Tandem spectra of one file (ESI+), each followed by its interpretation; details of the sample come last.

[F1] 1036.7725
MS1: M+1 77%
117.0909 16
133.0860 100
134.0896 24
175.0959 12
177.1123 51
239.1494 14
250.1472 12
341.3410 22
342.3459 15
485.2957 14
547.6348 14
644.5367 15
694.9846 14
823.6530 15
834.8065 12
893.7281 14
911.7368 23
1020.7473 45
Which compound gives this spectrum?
[M+NH4]+ of C52H106O18; a weak lead is CCCCCCCCCCCCCCCCCCOCCOCCOCCOCCOCCOCCOCCOCCOCCOCCOCCOCCOCCOCCOCCOCCOCCO or something close to it. This scan alone may not settle the call. Eluted at 619 s. Energy setting: 35.
Structure candidates for C52H106O18 [M+NH4]+, most likely first: CCCCCCCCCCCCCCCCCCOCCOCCOCCOCCOCCOCCOCCOCCOCCOCCOCCOCCOCCOCCOCCOCCOCCO (0.36); none of these (0.64)

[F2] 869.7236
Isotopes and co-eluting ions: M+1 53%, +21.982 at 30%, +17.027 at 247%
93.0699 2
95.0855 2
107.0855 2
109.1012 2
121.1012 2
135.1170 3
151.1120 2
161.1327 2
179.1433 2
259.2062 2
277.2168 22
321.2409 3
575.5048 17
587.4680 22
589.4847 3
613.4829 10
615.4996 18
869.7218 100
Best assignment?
Tentative composition C53H98NaO7+. Eluted at 620 s. Energy setting: 35.

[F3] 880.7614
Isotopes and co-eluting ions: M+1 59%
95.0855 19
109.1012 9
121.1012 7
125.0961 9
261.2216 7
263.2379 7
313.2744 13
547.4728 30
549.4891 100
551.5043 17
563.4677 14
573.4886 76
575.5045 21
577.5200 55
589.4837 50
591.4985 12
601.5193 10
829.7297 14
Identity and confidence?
Peaks explained: 577.5200 C37H69O4+, 549.4891 C35H65O4+. C53H102NO8+; most likely C53H98O8 as [M+NH4]+. No structure assigned. Likely class: Glycerolipids. Eluted at 621 s. Energy setting: 35.

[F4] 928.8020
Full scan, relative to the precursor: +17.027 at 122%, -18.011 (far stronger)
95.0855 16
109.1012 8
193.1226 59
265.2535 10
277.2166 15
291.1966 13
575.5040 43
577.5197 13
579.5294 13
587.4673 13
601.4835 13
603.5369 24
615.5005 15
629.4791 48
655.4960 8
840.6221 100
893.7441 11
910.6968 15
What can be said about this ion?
Low-mass fragments fit 109.1012 C8H13+, 95.0855 C7H11+. Formula: undetermined. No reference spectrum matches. Eluted at 622 s. Energy setting: 35.

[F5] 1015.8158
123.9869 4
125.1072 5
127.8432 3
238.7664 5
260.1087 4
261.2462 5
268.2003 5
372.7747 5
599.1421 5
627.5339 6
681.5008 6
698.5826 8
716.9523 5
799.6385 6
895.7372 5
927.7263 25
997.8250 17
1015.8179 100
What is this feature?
Low-mass fragments fit 125.1072 C7H13N2+. Formula: undetermined. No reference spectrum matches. Eluted at 623 s. Energy setting: 35.

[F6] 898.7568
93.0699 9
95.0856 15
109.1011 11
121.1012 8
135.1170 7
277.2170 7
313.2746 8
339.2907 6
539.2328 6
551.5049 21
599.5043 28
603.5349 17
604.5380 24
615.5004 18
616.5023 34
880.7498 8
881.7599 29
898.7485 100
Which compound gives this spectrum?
Low-mass fragments fit 135.1170 C10H15+, 121.1012 C9H13+, 109.1011 C8H13+, 95.0856 C7H11+, 93.0699 C7H9+. Formula: undetermined. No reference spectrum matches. Eluted at 623 s. Energy setting: 35.

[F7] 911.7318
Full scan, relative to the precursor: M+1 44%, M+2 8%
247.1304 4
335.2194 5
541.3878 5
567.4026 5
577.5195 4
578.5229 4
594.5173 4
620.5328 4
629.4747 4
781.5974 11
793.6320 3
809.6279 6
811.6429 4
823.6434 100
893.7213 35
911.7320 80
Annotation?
Mass differences fit H2O to 893.7213. Assigned ions: 893.7213 C55H98NaO7+, 823.6434 C50H88NaO7+, 781.5974 C47H82NaO7+. Tentative composition C55H100NaO8+. Eluted at 623 s. Energy setting: 35.

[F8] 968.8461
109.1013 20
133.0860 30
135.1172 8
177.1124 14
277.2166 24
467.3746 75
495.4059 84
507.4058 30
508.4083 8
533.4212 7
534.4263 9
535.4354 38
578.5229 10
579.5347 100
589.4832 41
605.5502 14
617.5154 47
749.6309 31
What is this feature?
Low-mass fragments fit 135.1172 C10H15+, 109.1013 C8H13+. Formula: undetermined. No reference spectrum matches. Eluted at 624 s. Energy setting: 35.

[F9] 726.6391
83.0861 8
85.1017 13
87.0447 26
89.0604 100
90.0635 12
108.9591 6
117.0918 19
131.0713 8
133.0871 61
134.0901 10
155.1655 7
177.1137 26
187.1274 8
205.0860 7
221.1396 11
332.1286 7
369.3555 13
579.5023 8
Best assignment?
Low-mass fragments fit 117.0918 C6H13O2+, 89.0604 C4H9O2+, 87.0447 C4H7O2+, 85.1017 C6H13+, 83.0861 C6H11+. Formula: undetermined. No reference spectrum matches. The spectrum may be mixed. Eluted at 624 s. Energy setting: 35.

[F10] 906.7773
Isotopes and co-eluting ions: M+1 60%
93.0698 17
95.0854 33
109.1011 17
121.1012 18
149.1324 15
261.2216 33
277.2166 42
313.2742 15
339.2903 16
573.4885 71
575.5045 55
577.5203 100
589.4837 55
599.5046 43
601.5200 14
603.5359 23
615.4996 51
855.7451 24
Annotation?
Peaks explained: 589.4837 C37H65O5+, 577.5203 C37H69O4+, 573.4885 C37H65O4+. Tentative composition C55H104NO8+. Eluted at 624 s. Energy setting: 35.

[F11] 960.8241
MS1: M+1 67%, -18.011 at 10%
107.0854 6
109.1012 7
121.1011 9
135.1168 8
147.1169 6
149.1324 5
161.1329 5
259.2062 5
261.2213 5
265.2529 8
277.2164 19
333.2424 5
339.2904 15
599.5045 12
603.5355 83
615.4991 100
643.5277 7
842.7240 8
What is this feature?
Peaks explained: 615.4991 C39H67O5+, 603.5355 C39H71O4+. Tentative composition C59H110NO8+. Eluted at 625 s. Energy setting: 35.

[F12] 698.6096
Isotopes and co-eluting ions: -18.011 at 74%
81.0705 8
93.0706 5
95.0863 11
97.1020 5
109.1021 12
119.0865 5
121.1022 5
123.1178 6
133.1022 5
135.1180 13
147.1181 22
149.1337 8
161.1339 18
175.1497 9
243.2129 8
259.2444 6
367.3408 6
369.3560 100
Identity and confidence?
Low-mass fragments fit 95.0863 C7H11+, 81.0705 C6H9+. Formula: undetermined. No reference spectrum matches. Eluted at 626 s. Energy setting: 35.

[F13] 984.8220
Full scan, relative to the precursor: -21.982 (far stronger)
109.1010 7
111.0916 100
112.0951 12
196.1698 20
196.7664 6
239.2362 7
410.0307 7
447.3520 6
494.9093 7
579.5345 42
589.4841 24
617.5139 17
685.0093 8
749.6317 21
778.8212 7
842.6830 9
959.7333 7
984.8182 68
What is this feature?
Low-mass fragments fit 111.0916 C6H11N2+, 109.1010 C8H13+. Formula: undetermined. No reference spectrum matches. Eluted at 626 s. Energy setting: 35.

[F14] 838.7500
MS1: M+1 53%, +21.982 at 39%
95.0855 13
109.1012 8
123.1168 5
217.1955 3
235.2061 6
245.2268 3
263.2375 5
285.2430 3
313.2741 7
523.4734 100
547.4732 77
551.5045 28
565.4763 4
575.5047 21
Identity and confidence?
Assigned ions: 551.5045 C35H67O4+, 523.4734 C33H63O4+, 109.1012 C8H13+, 95.0855 C7H11+. Tentative composition C51H100NO7+. Eluted at 627 s. Energy setting: 35.

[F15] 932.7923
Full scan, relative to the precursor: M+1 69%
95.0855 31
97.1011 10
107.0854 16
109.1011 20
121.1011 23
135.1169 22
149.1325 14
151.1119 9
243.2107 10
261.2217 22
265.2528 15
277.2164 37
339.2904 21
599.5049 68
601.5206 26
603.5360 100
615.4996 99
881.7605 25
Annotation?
Assigned ions: 615.4996 C39H67O5+, 603.5360 C39H71O4+, 601.5206 C39H69O4+, 599.5049 C39H67O4+, 277.2164 C18H29O2+, 95.0855 C7H11+. C57H106NO8+; most likely C57H102O8 as [M+NH4]+. No structure assigned. Likely class: Glycerolipids. Eluted at 627 s. Energy setting: 35.

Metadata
Species: Homo sapiens
Acquired on: Obitrap ID-X Tribrid
Material: tibial bone
Method: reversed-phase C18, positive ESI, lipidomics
Clinical group: deceased body donor
Decomposition stage: Fresh
Time: 2-10 days (fresh, pre-placement)
Project: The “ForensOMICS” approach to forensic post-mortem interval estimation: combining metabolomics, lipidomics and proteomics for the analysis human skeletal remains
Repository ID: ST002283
